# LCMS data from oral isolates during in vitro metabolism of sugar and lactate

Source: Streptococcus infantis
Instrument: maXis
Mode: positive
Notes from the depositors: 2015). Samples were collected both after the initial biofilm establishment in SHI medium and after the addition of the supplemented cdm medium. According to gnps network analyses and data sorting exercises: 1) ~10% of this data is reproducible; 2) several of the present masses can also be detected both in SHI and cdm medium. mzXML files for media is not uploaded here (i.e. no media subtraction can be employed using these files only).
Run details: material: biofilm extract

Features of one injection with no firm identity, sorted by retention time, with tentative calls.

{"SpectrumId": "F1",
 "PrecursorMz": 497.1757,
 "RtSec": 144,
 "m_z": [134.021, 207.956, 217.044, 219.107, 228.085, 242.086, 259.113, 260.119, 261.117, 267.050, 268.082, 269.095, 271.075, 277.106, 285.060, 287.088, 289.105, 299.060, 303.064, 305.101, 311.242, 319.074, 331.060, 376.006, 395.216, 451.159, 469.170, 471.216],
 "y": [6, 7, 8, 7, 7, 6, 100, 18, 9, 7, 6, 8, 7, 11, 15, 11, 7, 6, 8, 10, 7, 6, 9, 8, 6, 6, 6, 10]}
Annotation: Ranked ion formulas (unconfirmed): C17H29N4O13+ (score 0.25, explains 83%).

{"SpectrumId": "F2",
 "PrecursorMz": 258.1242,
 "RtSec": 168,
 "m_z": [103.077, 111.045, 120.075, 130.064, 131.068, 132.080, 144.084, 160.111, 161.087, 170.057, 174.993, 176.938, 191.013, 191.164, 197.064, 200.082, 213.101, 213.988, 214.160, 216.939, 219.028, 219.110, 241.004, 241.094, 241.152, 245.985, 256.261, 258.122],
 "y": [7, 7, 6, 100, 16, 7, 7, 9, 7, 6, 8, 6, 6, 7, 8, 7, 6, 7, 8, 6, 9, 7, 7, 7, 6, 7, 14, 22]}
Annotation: Ion formula probably C14H16N3O2+. Confidence 0.85.
Annotated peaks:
258.122: precursor
219.110: C12H15N2O2+ (C2HN lost)
213.101: C13H13N2O+ (CH3NO lost)
200.082: C11H10N3O+ (C3H6O lost)
160.111: C11H14N+ (C3H2N2O2 lost)
132.080: C9H10N+ (C5H6N2O2 lost)
130.064: C9H8N+ (C5H8N2O2 lost)
120.075: C3H10N3O2+ (C11H6 lost)
111.045: C6H7O2+ (C8H9N3 lost)
103.077: C5H11O2+ (C9H5N3 lost)
Possible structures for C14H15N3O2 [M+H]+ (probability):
Indolemycin, CN=C1N=C(O)C(C(C)c2c[nH]c3ccccc23)O1, p=0.23
other, p=0.77

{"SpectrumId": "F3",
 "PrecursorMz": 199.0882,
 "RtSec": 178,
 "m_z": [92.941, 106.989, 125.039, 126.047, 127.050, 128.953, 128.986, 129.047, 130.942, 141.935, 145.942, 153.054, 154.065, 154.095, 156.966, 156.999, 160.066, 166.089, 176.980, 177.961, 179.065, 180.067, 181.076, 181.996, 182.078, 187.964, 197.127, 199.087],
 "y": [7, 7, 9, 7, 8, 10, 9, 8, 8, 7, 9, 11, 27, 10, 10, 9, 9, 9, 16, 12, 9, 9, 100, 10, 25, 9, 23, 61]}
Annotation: Likely formula C12H10N2O ([M+H]+, ion C12H11N2O+). Confidence 0.88.
Annotated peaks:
199.087: precursor
181.076: C12H9N2+ (H2O lost)
154.065: C11H8N+ (CH3NO lost)
Possible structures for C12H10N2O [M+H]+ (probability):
4-Nitrosodiphenylamine, O=Nc1ccc(Nc2ccccc2)cc1, p=0.24
other, p=0.76
